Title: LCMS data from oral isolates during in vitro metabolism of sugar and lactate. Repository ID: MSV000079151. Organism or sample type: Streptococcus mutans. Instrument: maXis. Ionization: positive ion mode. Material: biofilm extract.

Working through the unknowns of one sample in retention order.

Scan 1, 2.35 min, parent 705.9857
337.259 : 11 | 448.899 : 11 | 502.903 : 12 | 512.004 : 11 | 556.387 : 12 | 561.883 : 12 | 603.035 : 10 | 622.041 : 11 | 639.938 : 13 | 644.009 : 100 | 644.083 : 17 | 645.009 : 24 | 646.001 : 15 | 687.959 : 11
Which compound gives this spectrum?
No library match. No confident formula. Precursor loses C8H13NO5 to 502.903.

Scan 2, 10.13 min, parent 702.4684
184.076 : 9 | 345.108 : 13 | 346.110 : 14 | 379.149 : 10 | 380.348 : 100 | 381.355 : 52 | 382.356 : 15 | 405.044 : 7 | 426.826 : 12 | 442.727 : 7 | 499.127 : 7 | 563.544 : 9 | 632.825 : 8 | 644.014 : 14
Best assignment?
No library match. Formula candidates: C33H68NO14+ (56% of fragment height).

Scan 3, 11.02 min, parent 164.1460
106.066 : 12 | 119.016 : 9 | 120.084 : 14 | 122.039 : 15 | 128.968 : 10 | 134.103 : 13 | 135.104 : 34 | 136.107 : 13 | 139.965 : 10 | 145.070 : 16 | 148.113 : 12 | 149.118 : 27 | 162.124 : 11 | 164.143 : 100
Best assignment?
The ion is C11H18N+. A better scan would help confirm this.

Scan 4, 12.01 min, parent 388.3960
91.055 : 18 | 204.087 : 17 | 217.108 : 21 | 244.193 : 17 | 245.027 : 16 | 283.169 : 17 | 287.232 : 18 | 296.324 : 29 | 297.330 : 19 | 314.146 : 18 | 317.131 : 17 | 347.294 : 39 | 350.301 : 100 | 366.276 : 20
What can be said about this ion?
Ion formula probably C27H50N+. Some main peaks are unassigned, so the spectrum may be mixed.

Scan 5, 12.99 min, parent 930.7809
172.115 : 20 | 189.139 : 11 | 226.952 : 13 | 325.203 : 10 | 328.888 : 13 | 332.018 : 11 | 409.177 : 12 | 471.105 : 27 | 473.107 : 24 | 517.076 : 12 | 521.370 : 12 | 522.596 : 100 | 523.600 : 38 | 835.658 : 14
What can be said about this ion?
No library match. No confident formula.

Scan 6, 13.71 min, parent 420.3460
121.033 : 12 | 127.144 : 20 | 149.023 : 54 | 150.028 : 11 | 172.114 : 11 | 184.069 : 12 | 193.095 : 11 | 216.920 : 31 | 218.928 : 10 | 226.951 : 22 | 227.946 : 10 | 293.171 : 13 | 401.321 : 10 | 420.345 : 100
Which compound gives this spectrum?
Fragments: 172.114 C12H14N+, 149.023 C8H5O3+. Ion formula probably C26H46NO3+.

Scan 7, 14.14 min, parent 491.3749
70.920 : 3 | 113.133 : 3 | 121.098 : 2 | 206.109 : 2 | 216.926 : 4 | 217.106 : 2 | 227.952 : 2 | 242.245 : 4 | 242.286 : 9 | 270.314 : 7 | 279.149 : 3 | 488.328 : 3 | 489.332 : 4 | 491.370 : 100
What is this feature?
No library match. No confident formula. Low-mass fragments fit 113.133 C8H17+.

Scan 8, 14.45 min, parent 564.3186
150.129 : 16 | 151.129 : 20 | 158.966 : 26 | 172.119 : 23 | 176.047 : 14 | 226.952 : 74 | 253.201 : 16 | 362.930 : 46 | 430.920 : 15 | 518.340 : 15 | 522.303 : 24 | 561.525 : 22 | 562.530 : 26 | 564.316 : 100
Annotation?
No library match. No confident formula. Precursor loses C2H2O to 522.303. Low-mass fragments fit 150.129 C10H16N+.
